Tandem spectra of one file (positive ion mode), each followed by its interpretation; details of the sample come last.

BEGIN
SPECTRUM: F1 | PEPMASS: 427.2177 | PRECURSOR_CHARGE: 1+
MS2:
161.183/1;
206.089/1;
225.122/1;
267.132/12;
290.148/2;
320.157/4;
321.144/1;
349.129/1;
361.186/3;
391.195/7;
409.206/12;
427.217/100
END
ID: Precursor loses H2O to 409.206. Ranked ion formulas (unconfirmed): C17H32N4NaO7+ (90% of fragment height). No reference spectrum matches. Retention 1.0 min.

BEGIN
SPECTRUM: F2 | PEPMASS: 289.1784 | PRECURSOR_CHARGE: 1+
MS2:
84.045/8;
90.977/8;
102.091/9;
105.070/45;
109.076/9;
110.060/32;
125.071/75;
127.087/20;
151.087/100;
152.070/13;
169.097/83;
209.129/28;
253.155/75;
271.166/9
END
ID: By mass alone: 127.087 C6H11N2O+, 125.071 C6H9N2O+, 110.060 C6H8NO+, 109.076 C6H9N2+, 105.070 C8H9+, 84.045 C4H6NO+. No confident formula. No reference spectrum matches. Retention 1.0 min.

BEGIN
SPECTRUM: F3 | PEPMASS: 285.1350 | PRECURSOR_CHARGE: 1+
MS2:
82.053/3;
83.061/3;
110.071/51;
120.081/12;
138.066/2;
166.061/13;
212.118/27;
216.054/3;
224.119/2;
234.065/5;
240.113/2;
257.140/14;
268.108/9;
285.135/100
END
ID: Likely CYCLO(-HIS-PHE), O=C1NC(Cc2cnc[nH]2)C(=O)NC1Cc1ccccc1 or a close isomer (C15H16N4O2, [M+H]+). Class: Carboxylic acids and derivatives. Estimated probability 0.71. Retention 1.0 min.
Fragment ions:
- 83.061 C4H7N2+
- 110.071 C5H8N3+
- 120.081 C8H10N+
- 166.061 C7H8N3O2+
- 212.118 C13H14N3+
- 240.113 C14H14N3O+
- 257.140 C14H17N4O+
- 268.108 C15H14N3O2+
- 285.135 precursor
Chance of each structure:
- CYCLO(-HIS-PHE), O=C1NC(Cc2cnc[nH]2)C(=O)NC1Cc1ccccc1 as [M+H]+ (71%)
- Phe-his, NC(Cc1ccccc1)C(=O)NC(Cc1cnc[nH]1)C(=O)O as [M+H-H2O]+ (9%)
- not listed (20%)

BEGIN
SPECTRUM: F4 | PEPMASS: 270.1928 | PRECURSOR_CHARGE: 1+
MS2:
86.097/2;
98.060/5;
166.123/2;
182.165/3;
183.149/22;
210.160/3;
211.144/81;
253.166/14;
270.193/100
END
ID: Tentatively cyclo(L-Leu-Arg), CC(C)CC1NC(=O)C(CCCNC(=N)N)NC1=O or a related isomer (C12H23N5O2, [M+H]+). Class: Carboxylic acids and derivatives. Estimated probability 0.51. Retention 1.0 min.
Fragment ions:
- 98.060 C5H8NO+
- 183.149 C10H19N2O+
- 211.144 C11H19N2O2+
- 253.166 C12H21N4O2+
- 270.193 precursor
Chance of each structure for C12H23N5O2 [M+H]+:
- cyclo(L-Leu-Arg), CC(C)CC1NC(=O)C(CCCNC(=N)N)NC1=O (36%)
- CCC(C)C1NC(=O)C(CCCNC(=N)N)NC1=O (in silico) (8%)
- not listed (56%)

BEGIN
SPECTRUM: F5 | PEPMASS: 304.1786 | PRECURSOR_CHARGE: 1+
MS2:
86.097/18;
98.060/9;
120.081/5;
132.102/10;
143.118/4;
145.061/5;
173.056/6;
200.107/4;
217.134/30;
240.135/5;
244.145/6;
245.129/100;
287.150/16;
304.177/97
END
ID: Likely N=C(N)NCCCC1NC(=O)C(Cc2ccccc2)NC1=O or a close isomer (C15H21N5O2, [M+H]+). Class: Carboxylic acids and derivatives. Estimated probability 0.72. Retention 1.0 min.
Fragment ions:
- 86.097 C5H12N+
- 98.060 C5H8NO+
- 120.081 C8H10N+
- 132.102 C6H14NO2+
- 200.107 C13H14NO+
- 217.134 C13H17N2O+
- 244.145 C14H18N3O+
- 245.129 C14H17N2O2+
- 287.150 C15H19N4O2+
- 304.177 precursor
Chance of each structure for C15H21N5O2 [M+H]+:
- N=C(N)NCCCC1NC(=O)C(Cc2ccccc2)NC1=O (72%)
- not listed (28%)

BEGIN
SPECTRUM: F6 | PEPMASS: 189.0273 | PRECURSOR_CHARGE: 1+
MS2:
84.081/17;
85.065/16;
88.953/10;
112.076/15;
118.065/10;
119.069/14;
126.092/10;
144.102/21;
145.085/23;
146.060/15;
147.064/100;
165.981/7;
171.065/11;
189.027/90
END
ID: Ion formula C7H6N2NaO3+; adduct and structure open. Another ion of the same compound would help confirm this. Some main peaks are unassigned, so the spectrum may be mixed. Retention 1.0 min.

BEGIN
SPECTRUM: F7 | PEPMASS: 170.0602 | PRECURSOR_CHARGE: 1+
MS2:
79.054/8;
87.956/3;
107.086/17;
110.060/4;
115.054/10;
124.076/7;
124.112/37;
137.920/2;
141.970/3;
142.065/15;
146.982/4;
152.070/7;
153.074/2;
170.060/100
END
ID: Ion formula probably C11H8NO+. Retention 1.1 min.

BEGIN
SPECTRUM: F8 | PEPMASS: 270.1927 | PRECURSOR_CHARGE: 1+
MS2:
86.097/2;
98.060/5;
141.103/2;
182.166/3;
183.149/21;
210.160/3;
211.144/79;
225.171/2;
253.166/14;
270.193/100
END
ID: Tentatively cyclo(L-Leu-Arg), CC(C)CC1NC(=O)C(CCCNC(=N)N)NC1=O or a related isomer (C12H23N5O2, [M+H]+). Class: Carboxylic acids and derivatives. Estimated probability 0.51. Retention 1.1 min.
Fragment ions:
- 98.060 C5H8NO+
- 183.149 C10H19N2O+
- 211.144 C11H19N2O2+
- 253.166 C12H21N4O2+
- 270.193 precursor
Chance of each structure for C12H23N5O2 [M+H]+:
- cyclo(L-Leu-Arg), CC(C)CC1NC(=O)C(CCCNC(=N)N)NC1=O (36%)
- CCC(C)C1NC(=O)C(CCCNC(=N)N)NC1=O (in silico) (8%)
- not listed (56%)

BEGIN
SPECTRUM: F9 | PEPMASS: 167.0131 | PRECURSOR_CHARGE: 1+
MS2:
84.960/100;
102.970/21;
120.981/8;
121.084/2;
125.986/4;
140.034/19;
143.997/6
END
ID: Reads as calcium adduct ion (CaC5H7N2O2+). Estimated probability 0.86. Retention 1.2 min.

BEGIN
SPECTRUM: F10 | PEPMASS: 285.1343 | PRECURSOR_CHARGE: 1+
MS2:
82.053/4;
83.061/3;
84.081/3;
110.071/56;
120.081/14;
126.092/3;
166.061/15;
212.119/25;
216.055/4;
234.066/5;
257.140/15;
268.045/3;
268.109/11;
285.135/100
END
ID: Tentatively CYCLO(-HIS-PHE), O=C1NC(Cc2cnc[nH]2)C(=O)NC1Cc1ccccc1 or a related isomer (C15H16N4O2, [M+H]+). Class: Carboxylic acids and derivatives. Estimated probability 0.70. Retention 1.2 min.
Fragment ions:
- 83.061 C4H7N2+
- 84.081 C5H10N+
- 110.071 C5H8N3+
- 120.081 C8H10N+
- 126.092 C7H12NO+
- 166.061 C7H8N3O2+
- 212.119 C13H14N3+
- 257.140 C14H17N4O+
- 268.109 C15H14N3O2+
- 285.135 precursor
Chance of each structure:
- CYCLO(-HIS-PHE), O=C1NC(Cc2cnc[nH]2)C(=O)NC1Cc1ccccc1 as [M+H]+ (70%)
- Phe-his, NC(Cc1ccccc1)C(=O)NC(Cc1cnc[nH]1)C(=O)O as [M+H-H2O]+ (9%)
- not listed (21%)

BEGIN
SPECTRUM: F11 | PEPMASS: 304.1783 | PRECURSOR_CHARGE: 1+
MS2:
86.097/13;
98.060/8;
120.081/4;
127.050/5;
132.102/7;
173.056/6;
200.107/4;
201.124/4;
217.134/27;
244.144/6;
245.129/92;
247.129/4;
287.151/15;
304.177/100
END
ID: Likely N=C(N)NCCCC1NC(=O)C(Cc2ccccc2)NC1=O or a close isomer (C15H21N5O2, [M+H]+). Class: Carboxylic acids and derivatives. Estimated probability 0.71. Retention 1.2 min.
Fragment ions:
- 86.097 C5H12N+
- 98.060 C5H8NO+
- 120.081 C8H10N+
- 127.050 C5H7N2O2+
- 132.102 C6H14NO2+
- 200.107 C13H14NO+
- 217.134 C13H17N2O+
- 244.144 C14H18N3O+
- 245.129 C14H17N2O2+
- 287.151 C15H19N4O2+
- 304.177 precursor
Chance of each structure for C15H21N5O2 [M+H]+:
- N=C(N)NCCCC1NC(=O)C(Cc2ccccc2)NC1=O (71%)
- not listed (29%)

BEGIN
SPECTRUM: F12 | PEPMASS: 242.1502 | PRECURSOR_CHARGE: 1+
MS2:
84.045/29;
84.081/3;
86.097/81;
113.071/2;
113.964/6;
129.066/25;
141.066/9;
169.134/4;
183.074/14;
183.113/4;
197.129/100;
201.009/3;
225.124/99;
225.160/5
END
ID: Tentatively CC(C)CC1NC(=O)C(CCC(N)=O)NC1=O or a related isomer (C11H19N3O3, [M+H]+). Class: Carboxylic acids and derivatives. Estimated probability 0.63. Retention 1.2 min.
Fragment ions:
- 84.045 C4H6NO+
- 86.097 C5H12N+
- 129.066 C5H9N2O2+
- 141.066 C6H9N2O2+
- 169.134 C9H17N2O+
- 183.113 C9H15N2O2+
- 197.129 C10H17N2O2+
- 225.124 C11H17N2O3+
Chance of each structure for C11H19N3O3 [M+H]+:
- CC(C)CC1NC(=O)C(CCC(N)=O)NC1=O (63%)
- 3-(5-butan-2-yl-3,6-dioxopiperazin-2-yl)propanamide, CCC(C)C1NC(=O)C(CCC(N)=O)NC1=O (in silico) (3%)
- not listed (34%)

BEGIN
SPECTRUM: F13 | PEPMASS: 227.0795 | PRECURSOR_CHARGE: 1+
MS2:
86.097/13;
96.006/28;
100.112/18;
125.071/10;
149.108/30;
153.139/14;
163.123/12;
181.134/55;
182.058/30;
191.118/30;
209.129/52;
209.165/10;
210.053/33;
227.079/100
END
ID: Ion formula C11H12N2NaO2+; adduct and structure open. Retention 1.2 min.

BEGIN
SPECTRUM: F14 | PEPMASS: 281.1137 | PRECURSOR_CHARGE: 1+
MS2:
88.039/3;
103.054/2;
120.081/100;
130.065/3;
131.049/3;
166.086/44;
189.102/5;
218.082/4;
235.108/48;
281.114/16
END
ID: [M+H]+ of C13H16N2O5; best candidate, uncertain: beta-aspartyl-phenylalanine, NC(CC(=O)NC(Cc1ccccc1)C(=O)O)C(=O)O. Estimated probability 0.60. Retention 1.3 min.
Fragment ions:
- 120.081 C8H10N+
- 166.086 C9H12NO2+
- 189.102 C11H13N2O+
- 235.108 C12H15N2O3+
- 281.114 precursor
Chance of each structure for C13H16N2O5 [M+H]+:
- beta-aspartyl-phenylalanine, NC(CC(=O)NC(Cc1ccccc1)C(=O)O)C(=O)O (60%)
- Asp-Phe, NC(CC(=O)O)C(=O)NC(Cc1ccccc1)C(=O)O (5%)
- not listed (35%)

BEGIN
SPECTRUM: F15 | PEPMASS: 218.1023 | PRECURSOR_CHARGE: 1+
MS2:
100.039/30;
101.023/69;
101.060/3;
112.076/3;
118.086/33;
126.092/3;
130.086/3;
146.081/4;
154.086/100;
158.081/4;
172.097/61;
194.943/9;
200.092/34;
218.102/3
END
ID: [M+H]+ of C9H15NO5, probably 2-(3-carboxypropanoylamino)-3-methylbutanoic acid, CC(C)C(NC(=O)CCC(=O)O)C(=O)O. Class: Carboxylic acids and derivatives. Estimated probability 0.72. Retention 1.3 min.
Fragment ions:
- 100.039 C4H6NO2+
- 101.023 C4H5O3+ (*C(=O)CCC(=O)O)
- 118.086 C5H12NO2+ (*NC(C(=O)O)C(C)C)
- 146.081 C6H12NO3+ (*C(=O)NC(C(=O)O)C(C)C)
- 154.086 C8H12NO2+
- 158.081 C7H12NO3+ (*CC(=O)NC(C(=O)O)C(C)C)
- 172.097 C8H14NO3+
- 200.092 C9H14NO4+
- 218.102 precursor
Chance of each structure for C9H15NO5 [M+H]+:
- 2-(3-carboxypropanoylamino)-3-methylbutanoic acid, CC(C)C(NC(=O)CCC(=O)O)C(=O)O (72%)
- not listed (28%)

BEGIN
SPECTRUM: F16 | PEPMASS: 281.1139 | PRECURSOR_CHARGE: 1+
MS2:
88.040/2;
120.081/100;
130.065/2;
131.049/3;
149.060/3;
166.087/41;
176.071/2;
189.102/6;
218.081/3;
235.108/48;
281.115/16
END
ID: [M+H]+ of C13H16N2O5; best candidate, uncertain: beta-aspartyl-phenylalanine, NC(CC(=O)NC(Cc1ccccc1)C(=O)O)C(=O)O. Estimated probability 0.60. Retention 1.3 min.
Fragment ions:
- 120.081 C8H10N+
- 166.087 C9H12NO2+
- 189.102 C11H13N2O+
- 235.108 C12H15N2O3+
- 281.115 precursor
Chance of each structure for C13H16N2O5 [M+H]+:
- beta-aspartyl-phenylalanine, NC(CC(=O)NC(Cc1ccccc1)C(=O)O)C(=O)O (60%)
- Asp-Phe, NC(CC(=O)O)C(=O)NC(Cc1ccccc1)C(=O)O (5%)
- not listed (35%)

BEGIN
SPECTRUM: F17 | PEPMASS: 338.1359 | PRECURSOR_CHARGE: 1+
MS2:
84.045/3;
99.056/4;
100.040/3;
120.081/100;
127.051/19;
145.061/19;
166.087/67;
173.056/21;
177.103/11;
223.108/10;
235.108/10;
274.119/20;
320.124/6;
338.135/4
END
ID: Tentatively Asp-Gly-Phe, NC(CC(=O)O)C(=O)NCC(=O)NC(Cc1ccccc1)C(=O)O or a related isomer (C15H19N3O6, [M+H]+). Estimated probability 0.63. Retention 1.3 min.
Fragment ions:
- 99.056 C4H7N2O+
- 120.081 C8H10N+
- 127.051 C5H7N2O2+
- 145.061 C5H9N2O3+
- 166.087 C9H12NO2+
- 173.056 C6H9N2O4+
- 177.103 C10H13N2O+
- 223.108 C11H15N2O3+
- 235.108 C12H15N2O3+
- 274.119 C14H16N3O3+
- 320.124 C15H18N3O5+
- 338.135 precursor
Chance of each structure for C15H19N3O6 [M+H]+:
- Asp-Gly-Phe, NC(CC(=O)O)C(=O)NCC(=O)NC(Cc1ccccc1)C(=O)O (63%)
- not listed (37%)

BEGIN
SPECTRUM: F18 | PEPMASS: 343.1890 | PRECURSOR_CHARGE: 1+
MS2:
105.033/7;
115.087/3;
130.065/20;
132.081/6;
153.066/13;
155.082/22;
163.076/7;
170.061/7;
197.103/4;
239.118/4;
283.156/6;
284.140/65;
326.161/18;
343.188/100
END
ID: Tentatively NC(N)=NCCCC1NC(=O)C(Cc2c[nH]c3ccccc23)NC1=O or a related isomer (C17H22N6O2, [M+H]+). Class: Indoles and derivatives. Estimated probability 0.55. Retention 1.4 min.
Fragment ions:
- 105.033 C7H5O+
- 115.087 C5H11N2O+
- 130.065 C9H8N+
- 132.081 C9H10N+
- 153.066 C7H9N2O2+
- 155.082 C7H11N2O2+
- 163.076 C10H11O2+
- 170.061 C11H8NO+
- 197.103 C8H13N4O2+
- 239.118 C15H15N2O+
- 283.156 C16H19N4O+
- 284.140 C16H18N3O2+
- 326.161 C17H20N5O2+
- 343.188 precursor
Chance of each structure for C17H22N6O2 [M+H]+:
- NC(N)=NCCCC1NC(=O)C(Cc2c[nH]c3ccccc23)NC1=O (55%)
- not listed (45%)

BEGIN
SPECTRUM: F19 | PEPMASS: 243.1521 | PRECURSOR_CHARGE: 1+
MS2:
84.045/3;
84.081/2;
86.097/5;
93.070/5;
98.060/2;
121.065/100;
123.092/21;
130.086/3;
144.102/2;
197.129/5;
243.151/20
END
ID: Ion formula probably C15H19N2O+. Estimated probability 0.68. Retention 1.4 min.
Fragment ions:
- 86.097 C5H12N+
- 93.070 C7H9+
- 121.065 C8H9O+
- 123.092 C7H11N2+
- 243.151 precursor

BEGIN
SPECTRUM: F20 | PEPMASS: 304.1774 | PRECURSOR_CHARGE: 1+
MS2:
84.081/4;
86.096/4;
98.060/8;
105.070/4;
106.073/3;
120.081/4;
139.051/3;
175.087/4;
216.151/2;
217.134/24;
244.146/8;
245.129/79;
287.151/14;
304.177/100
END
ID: Likely N=C(N)NCCCC1NC(=O)C(Cc2ccccc2)NC1=O or a close isomer (C15H21N5O2, [M+H]+). Class: Carboxylic acids and derivatives. Estimated probability 0.73. Retention 1.4 min.
Fragment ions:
- 84.081 C5H10N+
- 86.096 C5H12N+
- 98.060 C5H8NO+
- 105.070 C8H9+
- 120.081 C8H10N+
- 175.087 C10H11N2O+
- 217.134 C13H17N2O+
- 244.146 C14H18N3O+
- 245.129 C14H17N2O2+
- 287.151 C15H19N4O2+
- 304.177 precursor
Chance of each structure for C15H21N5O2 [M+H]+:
- N=C(N)NCCCC1NC(=O)C(Cc2ccccc2)NC1=O (73%)
- not listed (27%)

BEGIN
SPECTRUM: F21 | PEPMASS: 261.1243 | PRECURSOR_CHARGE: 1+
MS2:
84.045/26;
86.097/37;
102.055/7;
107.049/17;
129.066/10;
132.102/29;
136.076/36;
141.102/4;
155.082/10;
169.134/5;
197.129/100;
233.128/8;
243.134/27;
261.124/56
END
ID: Ion formula C14H17N2O3+; adduct and structure open. Retention 1.4 min.

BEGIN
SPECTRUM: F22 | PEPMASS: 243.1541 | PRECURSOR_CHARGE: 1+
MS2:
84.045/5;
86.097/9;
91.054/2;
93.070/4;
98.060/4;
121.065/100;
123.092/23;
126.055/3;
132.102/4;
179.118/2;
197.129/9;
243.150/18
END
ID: By mass alone: 123.092 C7H11N2+, 86.097 C5H12N+. Ranked ion formulas (unconfirmed): C12H23N2OS+ (72% of fragment height). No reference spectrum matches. Retention 1.4 min.

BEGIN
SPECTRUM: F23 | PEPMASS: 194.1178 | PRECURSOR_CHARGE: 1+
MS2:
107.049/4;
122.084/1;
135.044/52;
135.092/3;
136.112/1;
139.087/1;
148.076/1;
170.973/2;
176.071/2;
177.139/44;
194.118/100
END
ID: Ion formula C11H16NO2+; adduct and structure open. A better scan would help confirm this. Estimated probability 0.96. Retention 1.4 min.
Fragment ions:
- 107.049 C7H7O+
- 135.044 C8H7O2+
- 194.118 precursor

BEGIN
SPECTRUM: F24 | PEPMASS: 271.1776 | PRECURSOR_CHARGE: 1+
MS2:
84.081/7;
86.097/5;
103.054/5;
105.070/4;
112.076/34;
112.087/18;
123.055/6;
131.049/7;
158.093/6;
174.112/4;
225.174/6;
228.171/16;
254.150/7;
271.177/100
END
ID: Ion formula probably C12H23N4O3+. Estimated probability 0.79. Retention 1.5 min.
Fragment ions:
- 84.081 C5H10N+
- 86.097 C5H12N+
- 103.054 C8H7+
- 105.070 C8H9+
- 112.076 C6H10NO+
- 112.087 C5H10N3+
- 123.055 C6H7N2O+
- 131.049 C9H7O+
- 158.093 C6H12N3O2+
- 174.112 C8H16NO3+
- 228.171 C11H22N3O2+
- 254.150 C12H20N3O3+
- 271.177 precursor

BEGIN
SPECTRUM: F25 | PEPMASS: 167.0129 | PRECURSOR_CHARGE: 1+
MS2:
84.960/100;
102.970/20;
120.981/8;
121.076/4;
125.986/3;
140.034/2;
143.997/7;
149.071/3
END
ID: Reads as inorganic or metal-containing ion. Estimated probability 0.80. Retention 1.5 min.

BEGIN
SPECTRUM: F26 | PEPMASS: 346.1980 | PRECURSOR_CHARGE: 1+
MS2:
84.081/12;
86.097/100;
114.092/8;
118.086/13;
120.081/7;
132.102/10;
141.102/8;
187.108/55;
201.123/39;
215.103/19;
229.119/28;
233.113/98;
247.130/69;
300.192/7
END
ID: Ion formula probably C15H28N3O6+. Estimated probability 0.79. Retention 1.5 min.
Fragment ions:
- 84.081 C5H10N+
- 86.097 C5H12N+
- 114.092 C6H12NO+
- 118.086 C5H12NO2+
- 120.081 C8H10N+
- 132.102 C6H14NO2+
- 141.102 C7H13N2O+
- 187.108 C8H15N2O3+
- 201.123 C9H17N2O3+
- 215.103 C9H15N2O4+
- 229.119 C10H17N2O4+
- 233.113 C9H17N2O5+
- 247.130 C10H19N2O5+
- 300.192 C14H26N3O4+
Chance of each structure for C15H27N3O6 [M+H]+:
- Leu-Asp-Val, CC(C)CC(N)C(=O)NC(CC(=O)O)C(=O)NC(C(=O)O)C(C)C (4%)
- Ile-Asp-Val, CCC(C)C(N)C(=O)NC(CC(=O)O)C(=O)NC(C(=O)O)C(C)C (4%)
- Val-Asp-Ile, CCC(C)C(NC(=O)C(CC(=O)O)NC(=O)C(N)C(C)C)C(=O)O (4%)
- Val-Asp-Leu, CC(C)CC(NC(=O)C(CC(=O)O)NC(=O)C(N)C(C)C)C(=O)O (3%)
- not listed (85%)

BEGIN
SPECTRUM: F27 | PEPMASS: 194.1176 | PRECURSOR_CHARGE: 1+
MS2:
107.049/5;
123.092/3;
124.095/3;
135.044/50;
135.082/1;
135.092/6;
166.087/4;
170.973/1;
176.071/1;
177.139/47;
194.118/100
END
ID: Ion formula C11H16NO2+; adduct and structure open. A better scan would help confirm this. Retention 1.6 min.

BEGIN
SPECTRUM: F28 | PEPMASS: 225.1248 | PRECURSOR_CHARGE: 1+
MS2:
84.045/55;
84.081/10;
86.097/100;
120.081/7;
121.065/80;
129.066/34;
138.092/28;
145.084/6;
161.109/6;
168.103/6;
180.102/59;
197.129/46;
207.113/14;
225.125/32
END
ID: Likely formula C11H16N2O3 ([M+H]+, ion C11H17N2O3+). Class: Carboxylic acids and derivatives. Estimated probability 0.76. Retention 1.7 min.
Fragment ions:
- 84.045 C4H6NO+
- 84.081 C5H10N+
- 86.097 C5H12N+
- 120.081 C8H10N+
- 121.065 C8H9O+
- 129.066 C5H9N2O2+
- 138.092 C8H12NO+
- 168.103 C9H14NO2+
- 180.102 C10H14NO2+
- 197.129 C10H17N2O2+
- 207.113 C11H15N2O2+
- 225.125 precursor

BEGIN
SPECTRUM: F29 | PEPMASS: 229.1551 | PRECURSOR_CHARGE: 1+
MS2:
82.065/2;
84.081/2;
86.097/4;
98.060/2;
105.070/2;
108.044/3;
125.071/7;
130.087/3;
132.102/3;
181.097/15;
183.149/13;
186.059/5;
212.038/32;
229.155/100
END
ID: Likely formula C11H20N2O3 ([M+H]+, ion C11H21N2O3+). Class: Carboxylic acids and derivatives. Estimated probability 0.82. Retention 1.7 min.
Fragment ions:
- 82.065 C5H8N+
- 84.081 C5H10N+
- 86.097 C5H12N+
- 98.060 C5H8NO+
- 105.070 C8H9+
- 108.044 C6H6NO+
- 125.071 C6H9N2O+
- 130.087 C6H12NO2+
- 132.102 C6H14NO2+
- 181.097 C9H13N2O2+
- 183.149 C10H19N2O+
- 229.155 precursor

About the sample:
Organism: Bacillus subtilis
Instrument: Q Exactive
Title: Bacillus-Fungus interaction IV
Repository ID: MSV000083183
